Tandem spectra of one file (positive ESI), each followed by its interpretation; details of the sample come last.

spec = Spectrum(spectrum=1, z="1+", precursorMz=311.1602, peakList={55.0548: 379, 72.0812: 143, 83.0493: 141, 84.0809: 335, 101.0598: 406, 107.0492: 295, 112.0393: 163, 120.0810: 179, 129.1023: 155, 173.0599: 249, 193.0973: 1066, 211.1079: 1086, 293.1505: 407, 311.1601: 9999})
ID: Tentative composition C15H23N2O5+. Observed at 111 s.
Peak assignments: 311.1601: C15H23N2O5+ (precursor); 293.1505: C15H21N2O4+ (loss of H2O); 211.1079: C10H15N2O3+; 193.0973: C10H13N2O2+; 129.1023: C6H13N2O+; 120.0810: C8H10N+; 112.0393: C5H6NO2+; 107.0492: C7H7O+; 101.0598: C5H9O2+; 84.0809: C5H10N+; 83.0493: C5H7O+; 72.0812: C4H10N+; 55.0548: C4H7+
Possible structures for C15H22N2O5 [M+H]+ (probability): 5-[[3-(4-carboxybutoxy)-2-pyridinyl]amino]pentanoic acid, O=C(O)CCCCNc1ncccc1OCCCCC(=O)O 31%; O=C(O)CCCCN(CCCCC(=O)O)c1ncccc1O (in silico) 3%; something else 66%

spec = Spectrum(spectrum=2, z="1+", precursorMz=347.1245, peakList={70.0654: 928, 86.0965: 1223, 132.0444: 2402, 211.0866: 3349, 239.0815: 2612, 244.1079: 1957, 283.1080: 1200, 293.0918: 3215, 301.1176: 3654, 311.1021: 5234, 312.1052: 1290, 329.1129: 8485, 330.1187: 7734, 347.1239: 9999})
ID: Tentative composition C17H19N2O6+. Observed at 108 s.
Peak assignments: 347.1239: C17H19N2O6+ (precursor); 329.1129: C17H17N2O5+ (loss of H2O); 311.1021: C17H15N2O4+ (loss of 2 H2O); 301.1176: C16H17N2O4+ (loss of CH2O2); 293.0918: C17H13N2O3+ (loss of 3 H2O); 283.1080: C16H15N2O3+ (loss of CH2O2 + H2O); 244.1079: C15H16O3+•; 239.0815: C14H11N2O2+; 211.0866: C13H11N2O+; 132.0444: C8H6NO+; 86.0965: C5H12N+; 70.0654: C4H8N+
Possible structures for C17H18N2O6 [M+H]+ (probability): O=C(O)c1cc2c([nH]c3ccccc32)c(C(O)CC(O)C(O)CO)n1 (in silico) 11%; something else 89%

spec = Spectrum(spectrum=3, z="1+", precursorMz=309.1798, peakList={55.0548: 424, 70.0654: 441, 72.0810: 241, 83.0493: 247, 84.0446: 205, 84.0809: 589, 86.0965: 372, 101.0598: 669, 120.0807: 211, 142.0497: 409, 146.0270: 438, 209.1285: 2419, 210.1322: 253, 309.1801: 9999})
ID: Likely formula C16H24N2O4 ([M+H]+, ion C16H25N2O4+). This scan alone may not settle the call. Observed at 114 s.
Peak assignments: 309.1801: C16H25N2O4+ (precursor); 209.1285: C11H17N2O2+; 142.0497: C6H8NO3+; 120.0807: C8H10N+; 101.0598: C5H9O2+; 86.0965: C5H12N+; 84.0809: C5H10N+; 84.0446: C4H6NO+; 83.0493: C5H7O+; 72.0810: C4H10N+; 70.0654: C4H8N+; 55.0548: C4H7+

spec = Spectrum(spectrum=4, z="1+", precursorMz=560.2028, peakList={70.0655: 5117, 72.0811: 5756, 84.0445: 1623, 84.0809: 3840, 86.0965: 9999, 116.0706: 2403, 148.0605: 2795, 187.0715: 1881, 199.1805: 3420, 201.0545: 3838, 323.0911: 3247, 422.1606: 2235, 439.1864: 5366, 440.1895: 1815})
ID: Fragments with one fitting formula: 116.0706 C5H10NO2+, 86.0965 C5H12N+, 84.0809 C5H10N+, 84.0445 C4H6NO+, 72.0811 C4H10N+, 70.0655 C4H8N+. Often a marker: 86.0965 (leucine or isoleucine immonium), 84.0809 (lysine or pipecolate immonium), 84.0445 (glutamate or glutamine fragment); isomers are possible. Observed at 114 s.

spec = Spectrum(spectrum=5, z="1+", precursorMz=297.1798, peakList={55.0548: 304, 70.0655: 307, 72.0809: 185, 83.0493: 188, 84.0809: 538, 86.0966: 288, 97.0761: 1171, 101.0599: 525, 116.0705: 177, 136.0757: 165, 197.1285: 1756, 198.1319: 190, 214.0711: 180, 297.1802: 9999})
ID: Tentative composition C15H25N2O4+. Observed at 104 s.
Peak assignments: 297.1802: C15H25N2O4+ (precursor); 197.1285: C10H17N2O2+; 136.0757: C8H10NO+; 116.0705: C5H10NO2+; 101.0599: C5H9O2+; 97.0761: C5H9N2+; 86.0966: C5H12N+; 84.0809: C5H10N+; 83.0493: C5H7O+; 72.0809: C4H10N+; 70.0655: C4H8N+; 55.0548: C4H7+

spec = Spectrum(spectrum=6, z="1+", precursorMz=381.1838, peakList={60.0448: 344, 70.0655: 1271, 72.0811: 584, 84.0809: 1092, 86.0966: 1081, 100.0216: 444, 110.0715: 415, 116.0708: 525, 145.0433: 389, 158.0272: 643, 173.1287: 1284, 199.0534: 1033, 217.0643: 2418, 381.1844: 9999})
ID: Fragments with one fitting formula: 116.0708 C5H10NO2+, 86.0966 C5H12N+, 84.0809 C5H10N+, 72.0811 C4H10N+, 70.0655 C4H8N+, 60.0448 C2H6NO+. Often a marker: 86.0966 (leucine or isoleucine immonium), 84.0809 (lysine or pipecolate immonium), 70.0655 (proline immonium); isomers are possible. Candidate ion formulas, none certain: C19H29N2O4S+ 0.28. Observed at 112 s.

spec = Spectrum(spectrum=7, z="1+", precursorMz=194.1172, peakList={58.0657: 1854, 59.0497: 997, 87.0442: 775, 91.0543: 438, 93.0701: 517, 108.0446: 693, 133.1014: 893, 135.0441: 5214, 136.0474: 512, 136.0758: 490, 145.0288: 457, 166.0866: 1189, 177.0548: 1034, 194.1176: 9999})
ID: Likely formula C11H15NO2 ([M+H]+, ion C11H16NO2+). Observed at 110 s.
Peak assignments: 194.1176: C11H16NO2+ (precursor); 166.0866: C9H12NO2+ (loss of C2H4); 136.0758: C8H10NO+ (loss of C3H6O); 135.0441: C8H7O2+ (loss of C3H9N); 108.0446: C6H6NO+ (loss of C5H10O); 93.0701: C7H9+; 91.0543: C7H7+; 87.0442: C4H7O2+; 59.0497: C3H7O+; 58.0657: C3H8N+

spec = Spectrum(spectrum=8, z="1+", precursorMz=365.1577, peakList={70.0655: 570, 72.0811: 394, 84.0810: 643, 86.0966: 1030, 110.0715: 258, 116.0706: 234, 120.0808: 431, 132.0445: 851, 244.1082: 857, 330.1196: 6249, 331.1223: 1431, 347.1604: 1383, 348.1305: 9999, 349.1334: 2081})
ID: Tentative composition C15H21N6O5+. Observed at 108 s.
Peak assignments: 348.1305: C15H18N5O5+ (loss of NH3); 330.1196: C15H16N5O4+ (loss of H2O + NH3); 244.1082: C13H14N3O2+; 132.0445: C8H6NO+; 120.0808: C8H10N+; 86.0966: C5H12N+; 84.0810: C5H10N+; 70.0655: C4H8N+

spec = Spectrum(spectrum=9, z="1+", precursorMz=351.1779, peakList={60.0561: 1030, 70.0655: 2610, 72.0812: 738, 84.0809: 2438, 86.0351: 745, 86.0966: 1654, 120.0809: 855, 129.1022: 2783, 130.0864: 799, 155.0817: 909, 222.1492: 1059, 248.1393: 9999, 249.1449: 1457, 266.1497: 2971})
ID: Tentative composition C14H27N2O8+. This spectrum alone may not be enough to confirm it. Observed at 107 s.

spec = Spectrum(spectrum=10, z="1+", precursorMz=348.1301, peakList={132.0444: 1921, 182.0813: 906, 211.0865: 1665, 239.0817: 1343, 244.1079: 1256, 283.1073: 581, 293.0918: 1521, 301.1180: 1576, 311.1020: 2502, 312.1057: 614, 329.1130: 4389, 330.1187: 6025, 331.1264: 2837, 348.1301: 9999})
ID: Mass differences fit H2O to 330.1187. Observed at 108 s.

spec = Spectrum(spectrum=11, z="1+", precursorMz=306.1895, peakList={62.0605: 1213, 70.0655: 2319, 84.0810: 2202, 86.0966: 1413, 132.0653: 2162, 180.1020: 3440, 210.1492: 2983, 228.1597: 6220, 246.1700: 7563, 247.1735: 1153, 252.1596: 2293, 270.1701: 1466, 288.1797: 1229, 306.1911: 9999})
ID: Likely formula C14H27NO6 ([M+H]+, ion C14H28NO6+). Observed at 110 s.
Peak assignments: 306.1911: C14H28NO6+ (precursor); 288.1797: C14H26NO5+ (loss of H2O); 270.1701: C14H24NO4+ (loss of 2 H2O); 252.1596: C14H22NO3+ (loss of 3 H2O); 246.1700: C12H24NO4+ (loss of C2H4O2); 228.1597: C12H22NO3+ (loss of C2H6O3); 210.1492: C12H20NO2+ (loss of C2H8O4); 132.0653: C5H10NO3+; 86.0966: C5H12N+; 84.0810: C5H10N+; 70.0655: C4H8N+; 62.0605: C2H8NO+

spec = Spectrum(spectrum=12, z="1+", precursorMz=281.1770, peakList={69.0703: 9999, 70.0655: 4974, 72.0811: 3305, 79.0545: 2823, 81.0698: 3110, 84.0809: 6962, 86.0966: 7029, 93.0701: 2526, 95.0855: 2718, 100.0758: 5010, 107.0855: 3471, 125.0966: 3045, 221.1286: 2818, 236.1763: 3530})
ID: Fragments with one fitting formula: 125.0966 C8H13O+, 107.0855 C8H11+, 95.0855 C7H11+, 93.0701 C7H9+, 86.0966 C5H12N+, 84.0809 C5H10N+, 81.0698 C6H9+, 79.0545 C6H7+, 72.0811 C4H10N+, 70.0655 C4H8N+, 69.0703 C5H9+. Often a marker: 86.0966 (leucine or isoleucine immonium), 84.0809 (lysine or pipecolate immonium), 70.0655 (proline immonium); isomers are possible. Candidate ion formulas, none certain: C16H26ClN2+ 0.10. Observed at 103 s.

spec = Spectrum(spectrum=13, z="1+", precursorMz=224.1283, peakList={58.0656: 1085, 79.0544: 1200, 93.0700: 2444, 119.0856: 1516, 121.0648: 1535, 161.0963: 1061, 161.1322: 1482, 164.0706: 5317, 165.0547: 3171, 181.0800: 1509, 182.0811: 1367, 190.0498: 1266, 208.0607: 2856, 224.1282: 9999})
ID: Tentative composition C12H18NO3+. Observed at 115 s.
Peak assignments: 224.1282: C12H18NO3+ (precursor); 182.0811: C9H12NO3+ (loss of C3H6); 165.0547: C9H9O3+ (loss of C3H9N); 164.0706: C9H10NO2+ (loss of C3H8O); 161.0963: C11H13O+ (loss of CH5NO2); 121.0648: C8H9O+; 119.0856: C9H11+; 93.0700: C7H9+; 79.0544: C6H7+; 58.0656: C3H8N+

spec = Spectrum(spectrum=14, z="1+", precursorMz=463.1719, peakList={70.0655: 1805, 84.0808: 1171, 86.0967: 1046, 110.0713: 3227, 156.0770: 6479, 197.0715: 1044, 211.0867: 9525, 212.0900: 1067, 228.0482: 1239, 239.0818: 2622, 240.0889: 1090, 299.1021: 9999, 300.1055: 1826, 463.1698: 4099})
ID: Reads as metal adduct ion. Observed at 110 s.

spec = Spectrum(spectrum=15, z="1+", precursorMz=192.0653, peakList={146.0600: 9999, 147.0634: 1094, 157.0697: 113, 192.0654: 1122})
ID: Likely formula C10H9NO3 ([M+H]+, ion C10H10NO3+). Observed at 117 s.
Peak assignments: 192.0654: C10H10NO3+ (precursor); 146.0600: C9H8NO+ (loss of CH2O2)
Possible structures for C10H9NO3 [M+H]+ (probability): (2-oxo-2,3-dihydro-1H-indol-3-yl)acetic acid, O=C(O)CC1C(O)=Nc2ccccc21 25%; 5-hydroxyindole-3-acetic acid, O=C(O)Cc1c[nH]c2ccc(O)cc12 4%; 2-(3-hydroxy-1H-indol-5-yl)acetic acid, O=C(O)Cc1ccc2[nH]cc(O)c2c1 3%; something else 68%

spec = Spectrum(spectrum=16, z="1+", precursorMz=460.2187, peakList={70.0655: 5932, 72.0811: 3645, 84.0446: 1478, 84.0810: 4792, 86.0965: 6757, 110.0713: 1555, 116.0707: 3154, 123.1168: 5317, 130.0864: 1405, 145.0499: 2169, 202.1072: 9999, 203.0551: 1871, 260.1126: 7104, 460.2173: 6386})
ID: Tentative composition C21H34NO10+. Observed at 115 s.
Peak assignments: 460.2173: C21H34NO10+ (precursor); 260.1126: C11H18NO6+; 203.0551: C8H11O6+; 202.1072: C9H16NO4+; 145.0499: C6H9O4+; 130.0864: C6H12NO2+; 123.1168: C9H15+; 116.0707: C5H10NO2+; 86.0965: C5H12N+; 84.0810: C5H10N+; 84.0446: C4H6NO+; 72.0811: C4H10N+; 70.0655: C4H8N+

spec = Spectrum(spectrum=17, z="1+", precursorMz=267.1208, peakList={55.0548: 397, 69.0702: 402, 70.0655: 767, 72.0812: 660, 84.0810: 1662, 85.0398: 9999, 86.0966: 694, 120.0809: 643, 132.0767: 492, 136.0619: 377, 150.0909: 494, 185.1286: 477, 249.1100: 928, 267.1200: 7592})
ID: Fragments with one fitting formula: 120.0809 C8H10N+, 86.0966 C5H12N+, 85.0398 C3H5N2O+, 84.0810 C5H10N+, 72.0812 C4H10N+, 70.0655 C4H8N+. Often a marker: 84.0810 (lysine or pipecolate immonium); isomers are possible. Candidate ion formulas, none certain: C10H15N6O3+ 0.38. Observed at 107 s.

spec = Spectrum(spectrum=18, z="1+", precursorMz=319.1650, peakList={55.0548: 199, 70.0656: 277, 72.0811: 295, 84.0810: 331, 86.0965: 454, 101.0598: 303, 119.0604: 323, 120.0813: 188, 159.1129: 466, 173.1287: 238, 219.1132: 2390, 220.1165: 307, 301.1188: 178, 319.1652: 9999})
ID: Tentative composition C17H23N2O4+. Another ion of the same compound would help confirm this. Observed at 109 s.
Peak assignments: 319.1652: C17H23N2O4+ (precursor); 219.1132: C12H15N2O2+; 173.1287: C8H17N2O2+; 159.1129: C7H15N2O2+; 120.0813: C8H10N+; 119.0604: C7H7N2+; 101.0598: C5H9O2+; 86.0965: C5H12N+; 84.0810: C5H10N+; 72.0811: C4H10N+; 70.0656: C4H8N+; 55.0548: C4H7+

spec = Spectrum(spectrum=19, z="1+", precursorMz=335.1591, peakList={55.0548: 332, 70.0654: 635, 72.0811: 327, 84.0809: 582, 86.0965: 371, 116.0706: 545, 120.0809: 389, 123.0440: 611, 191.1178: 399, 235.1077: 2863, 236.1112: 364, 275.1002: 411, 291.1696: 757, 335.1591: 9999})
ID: Likely formula C17H22N2O5 ([M+H]+, ion C17H23N2O5+). This scan alone may not settle the call. Observed at 116 s.
Peak assignments: 335.1591: C17H23N2O5+ (precursor); 291.1696: C16H23N2O3+ (loss of CO2); 235.1077: C12H15N2O3+; 191.1178: C11H15N2O+; 123.0440: C7H7O2+; 120.0809: C8H10N+; 116.0706: C5H10NO2+; 86.0965: C5H12N+; 84.0809: C5H10N+; 72.0811: C4H10N+; 70.0654: C4H8N+; 55.0548: C4H7+

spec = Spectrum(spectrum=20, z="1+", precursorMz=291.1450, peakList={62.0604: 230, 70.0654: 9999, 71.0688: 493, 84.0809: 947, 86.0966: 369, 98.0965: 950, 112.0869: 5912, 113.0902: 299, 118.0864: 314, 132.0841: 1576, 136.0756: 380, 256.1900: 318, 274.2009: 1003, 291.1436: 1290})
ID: Tentative composition C14H19N4O3+. This spectrum alone may not be enough to confirm it. Observed at 113 s.
Peak assignments: 291.1436: C14H19N4O3+ (precursor); 112.0869: C5H10N3+; 98.0965: C6H12N+; 84.0809: C5H10N+; 70.0654: C4H8N+
Possible structures for C14H18N4O3 [M+H]+ (probability): N=C(N)NCC(O)CC(=O)NC(=O)C=Cc1ccccc1 (in silico) 11%; something else 89%

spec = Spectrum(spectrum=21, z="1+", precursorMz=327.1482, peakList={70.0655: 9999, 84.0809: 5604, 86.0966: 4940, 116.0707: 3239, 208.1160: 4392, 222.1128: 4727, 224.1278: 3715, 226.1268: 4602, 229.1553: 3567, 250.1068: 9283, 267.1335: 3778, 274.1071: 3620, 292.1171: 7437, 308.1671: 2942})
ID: Fragments with one fitting formula: 116.0707 C5H10NO2+, 86.0966 C5H12N+, 84.0809 C5H10N+, 70.0655 C4H8N+. Often a marker: 86.0966 (leucine or isoleucine immonium), 84.0809 (lysine or pipecolate immonium), 70.0655 (proline immonium); isomers are possible. Observed at 114 s.

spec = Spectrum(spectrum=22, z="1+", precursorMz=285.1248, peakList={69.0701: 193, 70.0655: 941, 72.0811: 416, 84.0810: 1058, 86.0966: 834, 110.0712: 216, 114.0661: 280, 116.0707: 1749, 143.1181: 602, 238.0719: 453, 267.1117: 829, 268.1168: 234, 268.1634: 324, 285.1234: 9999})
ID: Candidate ion formulas, none certain: C16H17N2O3+ 0.65. If right, neutral C16H16N2O3, [M+H]+. Assuming C16H17N2O3+: main product ions: 267.1117 C16H15N2O2+, 116.0707 C5H10NO2+, 84.0810 C5H10N+, 72.0811 C4H10N+, 70.0655 C4H8N+, 69.0701 C5H9+. Observed at 104 s.

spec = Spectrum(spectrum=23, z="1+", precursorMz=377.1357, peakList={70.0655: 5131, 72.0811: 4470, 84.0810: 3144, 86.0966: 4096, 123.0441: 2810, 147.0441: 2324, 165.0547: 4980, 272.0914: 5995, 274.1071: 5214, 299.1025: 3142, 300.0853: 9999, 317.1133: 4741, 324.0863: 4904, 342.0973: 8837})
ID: Mass differences fit H2O + NH3 to 342.0973, C2H4O2 to 317.1133. Fragments with one fitting formula: 86.0966 C5H12N+, 84.0810 C5H10N+, 72.0811 C4H10N+, 70.0655 C4H8N+. Often a marker: 86.0966 (leucine or isoleucine immonium), 84.0810 (lysine or pipecolate immonium), 70.0655 (proline immonium); isomers are possible. Candidate ion formulas, none certain: C18H21N2O7+ 0.10. Observed at 103 s.

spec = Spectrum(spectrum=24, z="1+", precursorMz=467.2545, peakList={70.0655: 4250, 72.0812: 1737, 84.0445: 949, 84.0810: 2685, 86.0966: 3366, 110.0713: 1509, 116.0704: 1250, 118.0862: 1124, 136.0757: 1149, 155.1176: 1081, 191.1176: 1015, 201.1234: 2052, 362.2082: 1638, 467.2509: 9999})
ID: Fragments with one fitting formula: 118.0862 C5H12NO2+, 116.0704 C5H10NO2+, 86.0966 C5H12N+, 84.0810 C5H10N+, 84.0445 C4H6NO+, 72.0812 C4H10N+, 70.0655 C4H8N+. Often a marker: 84.0810 (lysine or pipecolate immonium), 84.0445 (glutamate or glutamine fragment), 70.0655 (proline immonium); isomers are possible. Candidate ion formulas, none certain: C27H35N2O5+ 0.45. Observed at 106 s.

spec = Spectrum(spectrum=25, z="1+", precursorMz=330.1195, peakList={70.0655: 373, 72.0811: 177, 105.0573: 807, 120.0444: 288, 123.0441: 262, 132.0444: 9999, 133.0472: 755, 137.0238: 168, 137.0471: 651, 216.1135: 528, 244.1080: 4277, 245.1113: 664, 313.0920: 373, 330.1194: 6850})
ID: Candidate ion formulas, none certain: C11H22N3NaO5P+ 0.13. Observed at 107 s.

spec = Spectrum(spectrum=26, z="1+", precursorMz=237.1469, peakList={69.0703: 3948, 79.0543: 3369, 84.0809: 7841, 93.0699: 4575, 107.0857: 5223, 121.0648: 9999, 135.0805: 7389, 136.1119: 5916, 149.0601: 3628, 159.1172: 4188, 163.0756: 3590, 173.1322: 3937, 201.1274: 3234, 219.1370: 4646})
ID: Mass differences fit H2O to 219.1370, CH2O2 + H2O to 173.1322. Fragments with one fitting formula: 173.1322 C13H17+, 159.1172 C12H15+, 107.0857 C8H11+, 93.0699 C7H9+, 84.0809 C5H10N+, 79.0543 C6H7+, 69.0703 C5H9+. Often a marker: 84.0809 (lysine or pipecolate immonium); isomers are possible. Observed at 112 s.

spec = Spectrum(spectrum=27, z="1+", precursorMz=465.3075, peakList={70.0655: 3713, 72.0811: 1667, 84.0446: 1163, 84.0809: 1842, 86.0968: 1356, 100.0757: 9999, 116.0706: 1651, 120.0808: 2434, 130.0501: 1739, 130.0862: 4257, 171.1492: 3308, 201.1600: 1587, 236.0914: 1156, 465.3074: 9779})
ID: Likely formula C24H40N4O5 ([M+H]+, ion C24H41N4O5+). Observed at 103 s.
Peak assignments: 465.3074: C24H41N4O5+ (precursor); 236.0914: C12H14NO4+; 201.1600: C10H21N2O2+; 171.1492: C9H19N2O+; 130.0862: C6H12NO2+; 130.0501: C5H8NO3+; 120.0808: C8H10N+; 116.0706: C5H10NO2+; 100.0757: C5H10NO+; 86.0968: C5H12N+; 84.0809: C5H10N+; 84.0446: C4H6NO+; 72.0811: C4H10N+; 70.0655: C4H8N+
Possible structures for C24H40N4O5 [M+H]+ (probability): CC(=O)NCCCNCCCCN(CCCNC(=O)C(C)O)C(=O)CCc1ccc(O)cc1 (in silico) 11%; something else 89%

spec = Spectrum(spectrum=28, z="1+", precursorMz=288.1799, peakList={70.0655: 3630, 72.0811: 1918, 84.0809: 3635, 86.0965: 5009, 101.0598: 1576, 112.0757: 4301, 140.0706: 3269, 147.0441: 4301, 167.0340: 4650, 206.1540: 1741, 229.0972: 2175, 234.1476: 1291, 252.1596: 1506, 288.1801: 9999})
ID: Tentative composition C14H26NO5+. Observed at 105 s.
Peak assignments: 288.1801: C14H26NO5+ (precursor); 252.1596: C14H22NO3+ (loss of 2 H2O); 234.1476: C14H20NO2+ (loss of 3 H2O); 206.1540: C13H20NO+ (loss of CH6O4); 147.0441: C9H7O2+; 140.0706: C7H10NO2+; 112.0757: C6H10NO+; 101.0598: C5H9O2+; 86.0965: C5H12N+; 84.0809: C5H10N+; 72.0811: C4H10N+; 70.0655: C4H8N+

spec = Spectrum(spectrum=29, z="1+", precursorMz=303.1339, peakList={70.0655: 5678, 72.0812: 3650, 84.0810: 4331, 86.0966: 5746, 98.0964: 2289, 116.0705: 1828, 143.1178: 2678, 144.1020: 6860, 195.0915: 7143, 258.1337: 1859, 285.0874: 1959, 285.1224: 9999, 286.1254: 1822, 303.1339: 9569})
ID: Tentative composition C16H19N2O4+. This scan alone may not settle the call. Observed at 104 s.
Peak assignments: 303.1339: C16H19N2O4+ (precursor); 285.1224: C16H17N2O3+ (loss of H2O); 195.0915: C13H11N2+; 144.1020: C7H14NO2+; 116.0705: C5H10NO2+; 98.0964: C6H12N+; 86.0966: C5H12N+; 84.0810: C5H10N+; 72.0812: C4H10N+; 70.0655: C4H8N+

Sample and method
Species: Mus musculus
Acquired on: Q Exactive
Study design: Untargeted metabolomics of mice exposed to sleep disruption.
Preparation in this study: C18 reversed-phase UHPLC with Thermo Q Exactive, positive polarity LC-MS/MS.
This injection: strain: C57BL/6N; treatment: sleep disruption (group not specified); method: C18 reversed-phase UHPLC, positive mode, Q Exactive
Data set: ONR MouseStudy
